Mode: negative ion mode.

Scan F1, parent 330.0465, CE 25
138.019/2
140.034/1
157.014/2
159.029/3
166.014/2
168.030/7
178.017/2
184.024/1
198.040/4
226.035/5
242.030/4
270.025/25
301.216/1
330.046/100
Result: Mass differences fit C2H4O2 to 270.025. No formula scored well. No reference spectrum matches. Retention time: 57 s.

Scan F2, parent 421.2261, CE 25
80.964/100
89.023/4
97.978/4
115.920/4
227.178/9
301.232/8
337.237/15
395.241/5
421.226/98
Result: Tentative composition C20H37O7S-. A better scan would help confirm this. Retention time: 82 s.

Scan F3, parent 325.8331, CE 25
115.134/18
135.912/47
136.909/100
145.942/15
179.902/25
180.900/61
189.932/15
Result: Reads as inorganic or metal-containing ion. Retention time: 9 s.

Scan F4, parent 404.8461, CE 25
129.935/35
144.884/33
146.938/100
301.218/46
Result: Reads as inorganic or metal-containing ion. Retention time: 14 s.

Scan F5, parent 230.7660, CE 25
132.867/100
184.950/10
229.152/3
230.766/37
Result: Reads as inorganic or metal-containing ion. Retention time: 15 s.

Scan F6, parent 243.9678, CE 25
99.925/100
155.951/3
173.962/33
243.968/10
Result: Reads as inorganic or metal-containing ion. Retention time: 78 s.

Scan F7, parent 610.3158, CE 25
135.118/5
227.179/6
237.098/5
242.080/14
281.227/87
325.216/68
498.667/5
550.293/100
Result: Mass differences fit C2H4O2 to 550.293. Tentative formulas, best first: C31H49NO9P-, score 0.79. The first would be C31H50NO9P as [M-H]-. If C31H49NO9P-: assigned ions: 550.293 C29H45NO7P-, 325.216 C22H29O2-, 281.227 C21H29-, 242.080 C7H17NO6P-, 135.118 C10H15-. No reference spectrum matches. Retention time: 79 s.

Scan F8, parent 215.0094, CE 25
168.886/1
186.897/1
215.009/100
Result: Reads as inorganic or metal-containing ion. A better scan would help confirm this. Retention time: 3 s.

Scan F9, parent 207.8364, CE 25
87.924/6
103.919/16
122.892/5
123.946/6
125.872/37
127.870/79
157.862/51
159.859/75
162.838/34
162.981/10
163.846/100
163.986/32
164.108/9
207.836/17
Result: Reads as inorganic or metal-containing ion. The spectrum may be mixed. Retention time: 21 s.

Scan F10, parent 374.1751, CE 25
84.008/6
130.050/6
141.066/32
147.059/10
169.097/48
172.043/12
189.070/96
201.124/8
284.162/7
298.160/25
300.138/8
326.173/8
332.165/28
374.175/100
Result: Mass differences fit C2H2O to 332.165. No formula scored well. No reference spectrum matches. Retention time: 65 s.

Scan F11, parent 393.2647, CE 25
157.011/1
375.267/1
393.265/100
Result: Tentative composition C23H37O5-. A better scan would help confirm this. Retention time: 69 s.

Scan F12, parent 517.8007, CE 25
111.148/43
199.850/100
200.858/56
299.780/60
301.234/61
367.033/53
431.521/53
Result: Reads as inorganic or metal-containing ion. Retention time: 44 s.

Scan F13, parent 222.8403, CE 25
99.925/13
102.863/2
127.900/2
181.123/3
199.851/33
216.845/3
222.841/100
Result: Reads as inorganic or metal-containing ion. Retention time: 45 s.

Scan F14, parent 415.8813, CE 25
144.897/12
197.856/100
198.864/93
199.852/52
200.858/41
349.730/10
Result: Reads as inorganic or metal-containing ion. Retention time: 50 s.

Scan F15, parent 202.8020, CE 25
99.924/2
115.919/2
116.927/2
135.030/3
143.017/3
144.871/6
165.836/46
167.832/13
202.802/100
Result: Reads as inorganic or metal-containing ion. Retention time: 56 s.

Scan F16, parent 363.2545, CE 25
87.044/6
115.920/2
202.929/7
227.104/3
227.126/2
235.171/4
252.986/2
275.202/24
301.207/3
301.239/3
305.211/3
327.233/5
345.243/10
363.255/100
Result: A weak lead: FA 22:4;O2, C22H36O4, [M-H]-. Retention time: 85 s.
Peak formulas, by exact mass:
  87.044 C4H7O2-
  235.171 C15H23O2- (C7H12O2 lost)
  275.202 C18H27O2- (C4H8O2 lost)
  305.211 C19H29O3- (C3H6O lost)
  327.233 C22H31O2- (2 H2O lost)
  345.243 C22H33O3- (H2O lost)
  363.255 C22H35O4- precursor

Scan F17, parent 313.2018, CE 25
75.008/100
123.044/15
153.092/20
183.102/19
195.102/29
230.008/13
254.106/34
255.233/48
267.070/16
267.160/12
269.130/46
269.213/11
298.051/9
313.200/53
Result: No formula scored well. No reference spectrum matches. The spectrum may be mixed. Retention time: 69 s.

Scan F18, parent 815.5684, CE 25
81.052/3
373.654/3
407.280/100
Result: Tentative composition C48H79O10-. Retention time: 74 s.
Peak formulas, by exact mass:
  407.280 C24H39O5-

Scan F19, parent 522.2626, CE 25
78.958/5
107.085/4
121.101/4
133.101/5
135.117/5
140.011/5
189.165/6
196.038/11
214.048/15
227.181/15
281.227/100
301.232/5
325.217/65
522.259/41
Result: A weak lead: LPE 22:7, C27H42NO7P, [M-H]-. Retention time: 84 s.
Peak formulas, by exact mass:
  78.958 O3P-
  133.101 C10H13-
  135.117 C10H15-
  140.011 C2H7NO4P-
  189.165 C14H21-
  196.038 C5H11NO5P-
  214.048 C5H13NO6P-
  227.181 C17H23-
  281.227 C21H29-
  325.217 C22H29O2- (C5H12NO5P lost)
  522.259 C27H41NO7P- precursor

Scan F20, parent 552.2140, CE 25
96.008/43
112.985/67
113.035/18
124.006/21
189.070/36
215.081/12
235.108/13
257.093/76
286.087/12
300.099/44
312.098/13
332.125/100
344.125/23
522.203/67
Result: Mass differences fit CH2O to 522.203. No formula scored well. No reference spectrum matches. Retention time: 66 s.

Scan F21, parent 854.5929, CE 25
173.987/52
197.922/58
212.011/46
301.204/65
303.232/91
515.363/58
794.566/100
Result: Tentative composition C47H85NO10P-. Retention time: 46 s.
Peak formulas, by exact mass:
  212.011 C8H7NO4P-
  301.204 C19H27NO2-•
  303.232 C20H31O2-
  515.363 C31H49NO5-•

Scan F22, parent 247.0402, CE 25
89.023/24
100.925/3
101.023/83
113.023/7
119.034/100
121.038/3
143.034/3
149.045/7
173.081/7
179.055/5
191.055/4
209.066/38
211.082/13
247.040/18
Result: Likely formula C6H15O8P ([M-H]-, ion C6H14O8P-). What was isolated is the M+2 isotope of that ion. Retention time: 60 s.

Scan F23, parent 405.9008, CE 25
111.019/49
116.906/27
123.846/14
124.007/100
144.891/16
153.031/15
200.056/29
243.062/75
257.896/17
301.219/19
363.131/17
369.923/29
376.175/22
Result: Reads as inorganic or metal-containing ion. A better scan would help confirm this. Retention time: 61 s.

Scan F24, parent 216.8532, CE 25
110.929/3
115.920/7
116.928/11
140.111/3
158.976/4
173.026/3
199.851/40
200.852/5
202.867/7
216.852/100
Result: Reads as inorganic or metal-containing ion. The spectrum may be mixed. Retention time: 52 s.

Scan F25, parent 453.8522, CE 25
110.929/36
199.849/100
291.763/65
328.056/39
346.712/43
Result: Reads as inorganic or metal-containing ion. Retention time: 46 s.

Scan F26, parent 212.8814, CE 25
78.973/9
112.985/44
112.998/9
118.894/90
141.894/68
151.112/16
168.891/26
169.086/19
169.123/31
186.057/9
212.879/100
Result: Reads as inorganic or metal-containing ion. The spectrum may be mixed. Retention time: 17 s.

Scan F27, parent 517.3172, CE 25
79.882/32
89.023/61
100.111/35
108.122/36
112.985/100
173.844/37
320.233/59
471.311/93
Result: Tentative composition C30H45O7-. A better scan would help confirm this. Retention time: 75 s.

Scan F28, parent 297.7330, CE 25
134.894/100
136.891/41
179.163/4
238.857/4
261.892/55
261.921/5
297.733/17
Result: Reads as inorganic or metal-containing ion. Retention time: 55 s.

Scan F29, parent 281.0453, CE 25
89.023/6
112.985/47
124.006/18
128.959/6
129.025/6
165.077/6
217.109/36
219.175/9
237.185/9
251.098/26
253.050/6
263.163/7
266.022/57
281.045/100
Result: No formula scored well. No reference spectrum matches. The spectrum may be mixed. Retention time: 74 s.

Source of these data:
Instrument: Thermo Q Exactive Plus Orbitrap
Preparation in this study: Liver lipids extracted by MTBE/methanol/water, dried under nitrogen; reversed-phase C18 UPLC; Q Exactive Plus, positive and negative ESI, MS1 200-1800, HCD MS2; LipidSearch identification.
Method: negative mode, reversed phase C18
Run type: pooled QC
Run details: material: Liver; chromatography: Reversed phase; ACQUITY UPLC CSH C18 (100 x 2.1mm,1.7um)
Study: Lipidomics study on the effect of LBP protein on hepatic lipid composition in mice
